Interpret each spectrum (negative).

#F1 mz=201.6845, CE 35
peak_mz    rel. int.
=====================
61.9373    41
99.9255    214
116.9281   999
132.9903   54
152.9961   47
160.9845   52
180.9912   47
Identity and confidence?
Reads as inorganic or metal-containing ion. Estimated probability 0.80. The spectrum may be mixed. RT = 9.0 min

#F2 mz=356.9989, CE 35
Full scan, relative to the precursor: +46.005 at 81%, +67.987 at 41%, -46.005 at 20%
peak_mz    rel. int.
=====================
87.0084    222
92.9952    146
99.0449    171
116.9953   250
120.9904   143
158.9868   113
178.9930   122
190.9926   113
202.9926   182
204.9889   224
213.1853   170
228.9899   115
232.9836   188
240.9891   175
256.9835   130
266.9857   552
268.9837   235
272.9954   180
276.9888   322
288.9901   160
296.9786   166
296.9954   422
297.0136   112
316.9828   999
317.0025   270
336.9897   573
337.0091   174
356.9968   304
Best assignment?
Unknown. RT = 9.1 min

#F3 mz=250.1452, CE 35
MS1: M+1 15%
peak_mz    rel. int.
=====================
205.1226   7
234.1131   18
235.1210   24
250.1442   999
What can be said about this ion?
Likely 2,6-Di-tert-butyl-4-nitrophenol, CC(C)(C)c1cc([N+](=O)[O-])cc(C(C)(C)C)c1O or a close isomer (C14H21NO3, [M-H]-). Estimated probability 0.75. RT = 9.2 min.
Structure candidates for C14H21NO3 [M-H]-, most likely first: 2,6-Di-tert-butyl-4-nitrophenol, CC(C)(C)c1cc([N+](=O)[O-])cc(C(C)(C)C)c1O (41%); 2,4-di-tert-butyl-6-nitrophenol, CC(C)(C)c1cc([N+](=O)[O-])c(O)c(C(C)(C)C)c1 (6%); not listed (53%)
Peak assignments: 205.1226 C13H17O2- (CH3NO lost); 234.1131 C13H16NO3- (CH4 lost); 235.1210 C13H17NO3-•; 250.1442 precursor

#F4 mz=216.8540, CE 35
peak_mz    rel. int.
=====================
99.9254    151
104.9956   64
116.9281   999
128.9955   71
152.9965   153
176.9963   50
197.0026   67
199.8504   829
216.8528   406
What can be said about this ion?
Reads as inorganic or metal-containing ion. A better scan would help confirm this. Estimated probability 0.78. RT = 9.7 min

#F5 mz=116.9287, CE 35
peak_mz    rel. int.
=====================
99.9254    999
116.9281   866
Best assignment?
Reads as inorganic or metal-containing ion. A better scan would help confirm this. Estimated probability 0.78. RT = 9.7 min

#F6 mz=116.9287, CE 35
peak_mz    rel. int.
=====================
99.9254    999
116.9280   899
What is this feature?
Reads as inorganic or metal-containing ion. A better scan would help confirm this. Estimated probability 0.78. RT = 9.2 min

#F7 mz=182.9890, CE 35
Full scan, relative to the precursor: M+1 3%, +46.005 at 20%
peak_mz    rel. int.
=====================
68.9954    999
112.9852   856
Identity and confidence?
The ion is C3HF6O2-. A better scan would help confirm this. Estimated probability 0.98. RT = 9.6 min.
Peak assignments: 68.9954 CF3-; 112.9852 C2F3O2- (CHF3 lost)

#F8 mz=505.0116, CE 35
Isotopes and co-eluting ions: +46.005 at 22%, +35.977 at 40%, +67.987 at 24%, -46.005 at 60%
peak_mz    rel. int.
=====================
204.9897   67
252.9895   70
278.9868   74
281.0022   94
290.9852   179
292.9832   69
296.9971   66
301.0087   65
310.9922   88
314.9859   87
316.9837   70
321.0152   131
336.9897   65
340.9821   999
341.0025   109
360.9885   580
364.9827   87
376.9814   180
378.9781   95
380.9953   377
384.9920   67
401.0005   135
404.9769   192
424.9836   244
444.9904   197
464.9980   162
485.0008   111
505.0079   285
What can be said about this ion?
Reads as metal adduct ion. Estimated probability 0.59. RT = 9.1 min

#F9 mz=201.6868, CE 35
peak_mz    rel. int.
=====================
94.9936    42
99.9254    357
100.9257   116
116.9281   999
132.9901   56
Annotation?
Reads as inorganic or metal-containing ion. Estimated probability 0.80. The spectrum may be mixed. RT = 9.6 min

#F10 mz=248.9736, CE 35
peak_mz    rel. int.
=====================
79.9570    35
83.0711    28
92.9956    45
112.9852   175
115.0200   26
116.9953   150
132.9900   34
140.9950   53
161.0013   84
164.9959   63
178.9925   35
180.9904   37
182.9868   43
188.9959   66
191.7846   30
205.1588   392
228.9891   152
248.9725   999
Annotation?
Reads as inorganic or metal-containing ion. A better scan would help confirm this. Estimated probability 0.78. RT = 9.4 min

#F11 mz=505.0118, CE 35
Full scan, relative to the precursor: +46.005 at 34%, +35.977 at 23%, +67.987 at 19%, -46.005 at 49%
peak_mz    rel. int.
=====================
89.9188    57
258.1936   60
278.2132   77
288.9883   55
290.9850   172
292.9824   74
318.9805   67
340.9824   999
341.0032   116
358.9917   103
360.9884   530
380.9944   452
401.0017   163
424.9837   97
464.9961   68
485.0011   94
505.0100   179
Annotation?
Reads as inorganic or metal-containing ion. Estimated probability 0.80. RT = 9.8 min

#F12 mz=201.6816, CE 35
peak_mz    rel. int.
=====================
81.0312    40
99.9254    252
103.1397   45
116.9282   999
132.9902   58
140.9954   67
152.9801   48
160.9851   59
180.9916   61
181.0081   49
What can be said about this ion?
Reads as inorganic or metal-containing ion. Estimated probability 0.80. The spectrum may be mixed. RT = 9.2 min

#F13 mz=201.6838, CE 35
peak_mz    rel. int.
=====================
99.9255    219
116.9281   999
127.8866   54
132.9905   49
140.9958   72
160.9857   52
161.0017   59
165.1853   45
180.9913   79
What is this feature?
Reads as inorganic or metal-containing ion. Estimated probability 0.80. The spectrum may be mixed. RT = 8.6 min

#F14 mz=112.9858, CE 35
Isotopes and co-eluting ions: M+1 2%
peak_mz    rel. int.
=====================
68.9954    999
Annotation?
[M-H]- of C2HF3O2; best candidate, uncertain: Trifluoroacetic acid, O=C(O)C(F)(F)F. Likely class: Carboxylic acids and derivatives. A better scan would help confirm this. Estimated probability 0.55. RT = 8.8 min.
Structure candidates for C2HF3O2 [M-H]-, most likely first: Trifluoroacetic acid, O=C(O)C(F)(F)F (55%); 2,2-difluoro-2-hydroxyacetyl fluoride, O=C(F)C(O)(F)F (6%); 3,3,4-trifluorodioxetane, FC1OOC1(F)F (4%); not listed (35%)
Peak assignments: 68.9954 CF3- (CO2 lost)

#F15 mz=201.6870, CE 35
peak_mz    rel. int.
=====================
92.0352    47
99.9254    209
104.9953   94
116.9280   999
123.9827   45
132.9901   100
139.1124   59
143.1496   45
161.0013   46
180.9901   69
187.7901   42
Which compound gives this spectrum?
Reads as inorganic or metal-containing ion. Estimated probability 0.80. The spectrum may be mixed. RT = 8.8 min

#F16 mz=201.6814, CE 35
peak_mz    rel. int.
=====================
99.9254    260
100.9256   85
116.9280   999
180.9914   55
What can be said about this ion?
Reads as inorganic or metal-containing ion. Estimated probability 0.80. The spectrum may be mixed. RT = 9.9 min

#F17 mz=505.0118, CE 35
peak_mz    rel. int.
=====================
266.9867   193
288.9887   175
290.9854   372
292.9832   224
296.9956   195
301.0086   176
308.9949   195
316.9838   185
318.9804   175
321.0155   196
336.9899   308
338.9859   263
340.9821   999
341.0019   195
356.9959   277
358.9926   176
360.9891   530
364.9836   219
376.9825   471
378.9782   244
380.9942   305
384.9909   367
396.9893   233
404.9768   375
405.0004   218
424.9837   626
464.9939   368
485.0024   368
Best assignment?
Reads as metal adduct ion. Estimated probability 0.68. The spectrum may be mixed. RT = 8.5 min

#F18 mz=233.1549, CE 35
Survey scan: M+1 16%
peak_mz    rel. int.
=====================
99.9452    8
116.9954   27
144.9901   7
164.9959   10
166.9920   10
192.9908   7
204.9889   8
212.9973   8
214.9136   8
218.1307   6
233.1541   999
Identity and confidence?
The ion is C15H21O2-. RT = 8.8 min

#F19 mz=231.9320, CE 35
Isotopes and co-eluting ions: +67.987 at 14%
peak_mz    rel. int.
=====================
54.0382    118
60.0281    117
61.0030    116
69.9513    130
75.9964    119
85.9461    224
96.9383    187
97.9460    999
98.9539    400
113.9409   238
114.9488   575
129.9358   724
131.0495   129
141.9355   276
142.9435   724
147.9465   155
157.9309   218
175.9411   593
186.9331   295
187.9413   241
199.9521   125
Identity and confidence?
Reads as inorganic or metal-containing ion. Estimated probability 0.80. RT = 9.5 min

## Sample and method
Species: Homo sapiens
Acquired on: Thermo Orbitrap Fusion Lumos Tribrid
Preparation in this study: Untargeted LC-MS on Orbitrap Fusion Lumos, HILIC and reversed-phase columns, each in positive and negative ionisation modes.
Study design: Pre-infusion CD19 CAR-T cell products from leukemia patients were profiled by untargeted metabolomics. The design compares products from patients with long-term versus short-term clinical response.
Material: pre-infusion CD19 CAR-T cells
Method: reversed-phase negative mode
Clinical group: leukemia
Sample metadata: sample source: CAR-T cells
Study: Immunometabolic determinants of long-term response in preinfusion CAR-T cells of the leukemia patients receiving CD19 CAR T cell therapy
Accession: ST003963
